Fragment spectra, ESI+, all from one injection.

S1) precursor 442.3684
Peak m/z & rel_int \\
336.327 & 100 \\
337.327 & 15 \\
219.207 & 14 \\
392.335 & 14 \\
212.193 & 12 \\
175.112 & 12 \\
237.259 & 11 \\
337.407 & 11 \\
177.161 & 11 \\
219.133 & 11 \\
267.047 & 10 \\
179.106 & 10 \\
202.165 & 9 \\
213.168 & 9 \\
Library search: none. Formula candidates: C29H48NO2+ 0.18. tR 575 s.

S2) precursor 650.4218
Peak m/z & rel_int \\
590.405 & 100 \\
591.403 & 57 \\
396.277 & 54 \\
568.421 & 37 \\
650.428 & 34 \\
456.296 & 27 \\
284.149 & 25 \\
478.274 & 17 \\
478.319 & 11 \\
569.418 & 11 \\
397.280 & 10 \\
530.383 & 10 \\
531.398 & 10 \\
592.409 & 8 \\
Ion C34H61NNaO9+, likely [M+Na]+ of C34H61NO9; structure open. tR 535 s.
Annotated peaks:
- m/z 284.149 C14H22NO5+
- m/z 456.296 C24H42NO7+
- m/z 568.421 C32H58NO7+ (loss of C2H3NaO2)
- m/z 650.428 precursor

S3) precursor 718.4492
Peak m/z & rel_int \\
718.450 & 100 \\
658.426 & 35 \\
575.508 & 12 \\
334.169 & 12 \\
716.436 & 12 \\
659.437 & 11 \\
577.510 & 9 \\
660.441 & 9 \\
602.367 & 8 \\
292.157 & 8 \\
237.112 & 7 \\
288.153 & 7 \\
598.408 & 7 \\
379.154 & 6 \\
Tentative composition C38H65NNaO10+. tR 538 s.
Annotated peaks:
- m/z 237.112 C13H17O4+
- m/z 379.154 C23H23O5+
- m/z 602.367 C32H53NNaO8+
- m/z 658.426 C36H61NNaO8+ (loss of C2H4O2)
- m/z 660.441 C36H63NNaO8+ (loss of C2H2O2)
- m/z 718.450 precursor

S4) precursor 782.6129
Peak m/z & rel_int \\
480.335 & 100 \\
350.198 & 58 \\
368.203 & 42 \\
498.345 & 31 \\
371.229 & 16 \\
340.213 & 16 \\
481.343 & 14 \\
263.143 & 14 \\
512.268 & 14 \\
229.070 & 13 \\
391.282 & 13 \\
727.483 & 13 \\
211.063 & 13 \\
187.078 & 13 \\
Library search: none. Formula: undetermined. tR 674 s.

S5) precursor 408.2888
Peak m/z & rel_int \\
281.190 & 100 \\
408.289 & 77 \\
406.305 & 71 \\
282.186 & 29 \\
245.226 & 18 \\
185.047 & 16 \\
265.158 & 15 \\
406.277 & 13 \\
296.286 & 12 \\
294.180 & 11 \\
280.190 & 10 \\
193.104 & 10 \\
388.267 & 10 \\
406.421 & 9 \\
Tentative composition C27H38NO2+. tR 507 s.

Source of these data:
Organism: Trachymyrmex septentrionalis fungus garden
Acquired on: maXis
Study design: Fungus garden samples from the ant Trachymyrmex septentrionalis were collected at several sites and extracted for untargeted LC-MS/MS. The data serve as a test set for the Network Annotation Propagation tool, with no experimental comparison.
Method: C18 reversed phase, ESI, maXis Q-TOF
Extract: dichloromethane/methanol
Material: fungus garden
Study: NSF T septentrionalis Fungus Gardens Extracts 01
